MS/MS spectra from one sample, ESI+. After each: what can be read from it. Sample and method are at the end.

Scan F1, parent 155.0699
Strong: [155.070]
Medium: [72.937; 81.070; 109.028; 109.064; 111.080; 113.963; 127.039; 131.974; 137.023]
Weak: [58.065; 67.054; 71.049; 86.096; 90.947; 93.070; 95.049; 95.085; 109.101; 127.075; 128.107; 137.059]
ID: Neutral losses: C2H4 to 127.039, CO2 to 111.080, CH2O2 to 109.064, C2H6O to 109.028. Low-mass fragments fit 127.075 C7H11O2+, 127.039 C6H7O3+, 111.080 C7H11O+, 109.064 C7H9O+, 109.028 C6H5O2+, 95.085 C7H11+, 95.049 C6H7O+, 93.070 C7H9+, 81.070 C6H9+, 71.049 C4H7O+, 67.054 C5H7+. It comes off at 2.7 min.

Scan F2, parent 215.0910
Strong: [151.075 [C9H11O2+ loss of CH2O2 + H2O]; 172.096; 179.070 [C10H11O3+ loss of 2 H2O]; 209.080]
Medium: [56.965; 57.070 [C4H9+ loss of C6H6O5]; 71.049 [C4H7O+ loss of C6H8O4]; 79.054 [C6H7+ loss of C4H8O5]; 86.096; 95.085 [C7H11+ loss of C3H4O5]; 97.991; 105.070 [C8H9+ loss of C2H6O5]; 107.049 [C7H7O+ loss of C3H8O4]; 116.002; 123.080 [C8H11O+ loss of C2H4O4]; 139.072; 152.078; 161.059 [C10H9O2+ loss of 3 H2O]; 167.070 [C9H11O3+ loss of CH4O2]; 173.100]
Weak: [85.064 [C5H9O+ loss of C5H6O4]; 133.064 [C9H9O+ loss of CH6O4]]
ID: Tentative composition C10H15O5+. Estimated probability 0.66. It comes off at 2.7 min.

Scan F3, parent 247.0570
Strong: [203.067 [C10H12NaO3+ loss of CO2]]
Medium: [247.057 [C11H12NaO5+ precursor]]
Weak: [118.086; 204.071]
ID: Tentative composition C11H12NaO5+. Estimated probability 0.66. It comes off at 2.7 min.

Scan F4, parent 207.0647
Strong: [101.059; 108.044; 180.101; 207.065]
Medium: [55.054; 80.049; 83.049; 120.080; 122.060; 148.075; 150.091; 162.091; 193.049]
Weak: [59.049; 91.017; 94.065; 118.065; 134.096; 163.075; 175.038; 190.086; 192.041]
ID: Low-mass fragments fit 101.059 C5H9O2+, 83.049 C5H7O+, 59.049 C3H7O+, 55.054 C4H7+. It comes off at 2.7 min.

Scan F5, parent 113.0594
Strong: [69.033 [C4H5O+ loss of C2H4O]; 113.059 [C6H9O2+ precursor]]
Medium: [67.054 [C5H7+ loss of CH2O2]; 68.049; 69.070 [C5H9+ loss of CO2]; 70.029; 71.013 [C3H3O2+ loss of C3H6]; 79.054; 85.028 [C4H5O2+ loss of C2H4]; 95.049 [C6H7O+ loss of H2O]; 95.085; 96.080]
Weak: [53.002; 57.034 [C3H5O+ loss of C3H4O]; 70.065; 71.049 [C4H7O+ loss of C2H2O]; 72.937; 85.065; 90.947; 95.012; 96.008; 97.028]
ID: Tentatively (Hydroxyethyl)methacrylate, C=C(C)C(=O)OCCO (C6H10O3, [M+H-H2O]+). Estimated probability 0.64. It comes off at 2.8 min.
Possible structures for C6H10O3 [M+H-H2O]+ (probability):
- (Hydroxyethyl)methacrylate, C=C(C)C(=O)OCCO 64%
- other 36%

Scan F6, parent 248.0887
Strong: [203.067 [C10H12NaO3+ loss of CH3NO]; 248.089 [C11H15NNaO4+ precursor]]
Medium: [118.086 [C5H12NO2+ loss of C6H3NaO2]; 204.071]
Weak: [69.033 [C4H5O+ loss of C7H10NNaO3]; 72.044; 85.028; 106.086 [C4H12NO2+ loss of C7H3NaO2]; 127.075 [C7H11O2+ loss of C4H4NNaO2]; 184.096; 202.107; 205.071; 221.081; 230.078 [C11H13NNaO3+ loss of H2O]; 230.138]
ID: Likely formula C11H15NO4 ([M+Na]+, ion C11H15NNaO4+). Estimated probability 0.86. It comes off at 2.8 min.

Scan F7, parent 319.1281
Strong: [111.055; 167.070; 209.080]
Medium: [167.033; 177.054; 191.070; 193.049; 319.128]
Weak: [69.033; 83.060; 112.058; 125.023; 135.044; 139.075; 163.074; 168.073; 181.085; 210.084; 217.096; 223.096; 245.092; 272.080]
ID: Ranked ion formulas (unconfirmed): C16H19N2O5+, score 0.66. Top candidate: [M+H]+ of C16H18N2O5. Assuming C16H19N2O5+: main product ions: 209.080 C11H13O4+, 193.049 C10H9O4+, 191.070 C11H11O3+, 177.054 C10H9O3+, 167.070 C9H11O3+, 167.033 C8H7O4+, 111.055 C5H7N2O+, 83.060 C4H7N2+. It comes off at 2.8 min.

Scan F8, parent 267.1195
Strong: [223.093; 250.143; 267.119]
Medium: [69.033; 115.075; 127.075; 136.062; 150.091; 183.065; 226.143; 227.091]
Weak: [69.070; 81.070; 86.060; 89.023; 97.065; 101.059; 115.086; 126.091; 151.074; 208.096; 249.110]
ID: Tentative composition C12H20NaO5+. This spectrum alone may not be enough to confirm it. It comes off at 2.8 min.

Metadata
Organism or sample type: Alternaria
Mass spectrometer: Q Exactive
Study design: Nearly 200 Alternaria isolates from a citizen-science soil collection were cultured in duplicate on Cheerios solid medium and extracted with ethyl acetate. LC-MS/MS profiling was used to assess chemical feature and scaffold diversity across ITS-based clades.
Extract: ethyl acetate
Material: fungal culture extract
Method: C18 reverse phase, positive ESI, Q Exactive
Time: 3 weeks
Data set: Chemical and Genetic Fungal Diversity
Keywords: LCMS, ALTERNARIA
